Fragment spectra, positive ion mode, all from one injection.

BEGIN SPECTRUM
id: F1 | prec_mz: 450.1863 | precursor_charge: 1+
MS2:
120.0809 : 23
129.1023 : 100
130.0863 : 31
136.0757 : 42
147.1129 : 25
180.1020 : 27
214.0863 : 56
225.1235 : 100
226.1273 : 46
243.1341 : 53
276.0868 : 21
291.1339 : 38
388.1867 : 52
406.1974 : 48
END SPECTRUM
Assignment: Precursor loses CO2 to 406.1974. Fragments with one fitting formula: 147.1129 C6H15N2O2+, 136.0757 C8H10NO+, 130.0863 C6H12NO2+. Possible markers: 136.0757 (tyrosine immonium). Retention time: 2.1 min.

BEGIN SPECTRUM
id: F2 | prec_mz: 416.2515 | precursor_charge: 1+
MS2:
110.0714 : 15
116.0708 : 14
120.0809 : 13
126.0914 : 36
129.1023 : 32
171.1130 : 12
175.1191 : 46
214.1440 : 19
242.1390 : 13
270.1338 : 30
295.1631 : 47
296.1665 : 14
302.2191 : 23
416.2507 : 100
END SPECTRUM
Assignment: Fragments with one fitting formula: 171.1130 C8H15N2O2+, 126.0914 C7H12NO+, 116.0708 C5H10NO2+, 110.0714 C5H8N3+. Possible markers: 110.0714 (histidine immonium). Retention time: 2.6 min.

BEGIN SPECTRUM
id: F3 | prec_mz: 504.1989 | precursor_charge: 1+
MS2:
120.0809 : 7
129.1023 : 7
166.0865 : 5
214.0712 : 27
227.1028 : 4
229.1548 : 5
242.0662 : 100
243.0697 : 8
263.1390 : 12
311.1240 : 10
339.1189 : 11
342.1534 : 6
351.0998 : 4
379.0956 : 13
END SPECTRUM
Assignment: Likely formula C24H29N3O9 ([M+H]+, ion C24H30N3O9+). (p = 0.84). Retention time: 3.2 min.
Peak assignments: 166.0865 C9H12NO2+; 214.0712 C9H12NO5+; 227.1028 C10H15N2O4+; 229.1548 C11H21N2O3+; 242.0662 C10H12NO6+; 263.1390 C14H19N2O3+; 311.1240 C14H19N2O6+ (loss of C10H11NO3); 339.1189 C15H19N2O7+ (loss of C9H11NO2)

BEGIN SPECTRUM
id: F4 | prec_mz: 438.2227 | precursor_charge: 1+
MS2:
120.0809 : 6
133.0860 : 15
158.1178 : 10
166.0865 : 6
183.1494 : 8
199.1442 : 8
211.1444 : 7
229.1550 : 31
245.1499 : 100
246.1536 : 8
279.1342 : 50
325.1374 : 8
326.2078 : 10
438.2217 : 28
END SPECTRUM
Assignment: Likely formula C21H31N3O7 ([M+H]+, ion C21H32N3O7+). (p = 0.72). Retention time: 3.5 min.
Peak assignments: 133.0860 C6H13O3+; 158.1178 C8H16NO2+; 166.0865 C9H12NO2+; 183.1494 C10H19N2O+; 199.1442 C10H19N2O2+; 211.1444 C11H19N2O2+; 229.1550 C11H21N2O3+; 245.1499 C11H21N2O4+ (loss of C10H11NO3); 279.1342 C14H19N2O4+ (loss of C7H13NO3); 326.2078 C16H28N3O4+ (loss of C5H4O3); 438.2217 precursor

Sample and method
Source: Pseudomonas sp. GM60
Instrument: Q Exactive
Strain: Pseudomonas sp. GM60
Extract: methanol-water (1:1)
Method: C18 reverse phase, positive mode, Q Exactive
Medium: R2A
Material: culture supernatant
Project: Populus trees 153 microbial isolates
